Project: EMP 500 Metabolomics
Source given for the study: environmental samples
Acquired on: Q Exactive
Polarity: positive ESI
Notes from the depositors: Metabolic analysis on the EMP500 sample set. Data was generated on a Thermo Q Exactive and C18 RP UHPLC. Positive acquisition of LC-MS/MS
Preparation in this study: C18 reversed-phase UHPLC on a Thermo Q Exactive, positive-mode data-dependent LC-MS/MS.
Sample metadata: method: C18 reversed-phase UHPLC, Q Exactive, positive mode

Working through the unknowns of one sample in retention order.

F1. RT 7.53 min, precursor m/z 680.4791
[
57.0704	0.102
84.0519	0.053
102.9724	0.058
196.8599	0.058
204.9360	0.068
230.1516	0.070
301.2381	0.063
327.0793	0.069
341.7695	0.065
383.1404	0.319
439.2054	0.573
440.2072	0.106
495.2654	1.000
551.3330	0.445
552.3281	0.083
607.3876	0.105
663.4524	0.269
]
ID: [M+NH4]+ of C42H63O4P, probably Tris(2,4-di-tert-butylphenyl)phosphate, CC(C)(C)c1ccc(OP(=O)(Oc2ccc(C(C)(C)C)cc2C(C)(C)C)Oc2ccc(C(C)(C)C)cc2C(C)(C)C)c(C(C)(C)C)c1. Likely class: Organic phosphoric acids and derivatives.
Possible structures for C42H63O4P [M+NH4]+ (probability): Tris(2,4-di-tert-butylphenyl)phosphate, CC(C)(C)c1ccc(OP(=O)(Oc2ccc(C(C)(C)C)cc2C(C)(C)C)Oc2ccc(C(C)(C)C)cc2C(C)(C)C)c(C(C)(C)C)c1: 84% | other: 16%
Assigned peaks: 57.0704 C4H9+ (*C(C)(C)C) | 383.1404 C22H24O4P+ | 439.2054 C26H32O4P+ | 495.2654 C30H40O4P+ (C12H27N lost) | 663.4524 C42H64O4P+ (NH3 lost)

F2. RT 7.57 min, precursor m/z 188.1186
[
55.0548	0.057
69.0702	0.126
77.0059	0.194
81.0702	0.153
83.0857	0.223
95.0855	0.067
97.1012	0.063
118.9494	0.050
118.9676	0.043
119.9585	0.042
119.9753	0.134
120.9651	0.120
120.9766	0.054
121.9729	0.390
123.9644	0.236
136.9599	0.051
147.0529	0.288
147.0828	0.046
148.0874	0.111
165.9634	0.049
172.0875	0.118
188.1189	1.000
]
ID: Ion formula probably C11H14N3+. This ion alone may not settle the call.

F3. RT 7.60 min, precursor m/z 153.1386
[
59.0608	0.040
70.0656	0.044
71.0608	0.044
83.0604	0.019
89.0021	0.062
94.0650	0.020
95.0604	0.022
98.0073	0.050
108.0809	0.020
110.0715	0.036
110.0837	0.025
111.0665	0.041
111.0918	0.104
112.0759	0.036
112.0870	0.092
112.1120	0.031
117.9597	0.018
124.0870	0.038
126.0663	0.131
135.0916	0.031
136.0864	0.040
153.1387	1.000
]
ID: Ion formula probably C9H17N2+.

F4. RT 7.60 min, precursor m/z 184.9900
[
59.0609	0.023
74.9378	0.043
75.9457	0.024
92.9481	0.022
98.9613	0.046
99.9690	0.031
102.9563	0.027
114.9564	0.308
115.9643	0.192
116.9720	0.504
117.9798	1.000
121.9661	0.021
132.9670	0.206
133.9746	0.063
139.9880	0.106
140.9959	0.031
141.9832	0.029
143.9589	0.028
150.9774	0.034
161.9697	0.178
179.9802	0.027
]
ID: Reads as inorganic or metal-containing ion.

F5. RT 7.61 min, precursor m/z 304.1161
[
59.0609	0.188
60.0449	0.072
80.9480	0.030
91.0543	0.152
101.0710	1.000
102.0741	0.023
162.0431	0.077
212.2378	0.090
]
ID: Small ions: 101.0710 C4H9N2O+, 91.0543 C7H7+, 60.0449 C2H6NO+, 59.0609 C2H7N2+. Commonly read as 91.0543 (benzyl or tropylium), though other structures fit. Candidate ion formulas, none certain: C12H14N7O3+ (69% of fragment height). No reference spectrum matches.

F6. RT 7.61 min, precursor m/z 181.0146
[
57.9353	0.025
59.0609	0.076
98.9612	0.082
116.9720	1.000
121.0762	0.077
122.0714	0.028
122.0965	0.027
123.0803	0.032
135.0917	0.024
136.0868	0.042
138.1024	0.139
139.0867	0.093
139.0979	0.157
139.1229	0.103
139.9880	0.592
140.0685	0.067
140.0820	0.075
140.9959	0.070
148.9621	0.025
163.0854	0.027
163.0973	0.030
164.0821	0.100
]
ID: Reads as nickel adduct ion (NiC6H9N3+).

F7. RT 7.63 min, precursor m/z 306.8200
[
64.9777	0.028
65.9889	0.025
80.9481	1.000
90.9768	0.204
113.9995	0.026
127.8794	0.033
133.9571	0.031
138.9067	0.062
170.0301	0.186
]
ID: Reads as inorganic or metal-containing ion.

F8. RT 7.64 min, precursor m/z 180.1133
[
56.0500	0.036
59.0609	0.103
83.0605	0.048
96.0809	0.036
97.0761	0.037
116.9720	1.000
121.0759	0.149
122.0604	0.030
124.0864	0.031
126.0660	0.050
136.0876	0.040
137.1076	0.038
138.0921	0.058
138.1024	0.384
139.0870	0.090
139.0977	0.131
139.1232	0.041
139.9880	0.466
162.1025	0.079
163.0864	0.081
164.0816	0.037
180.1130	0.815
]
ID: Likely formula C9H13N3O ([M+H]+, ion C9H14N3O+).
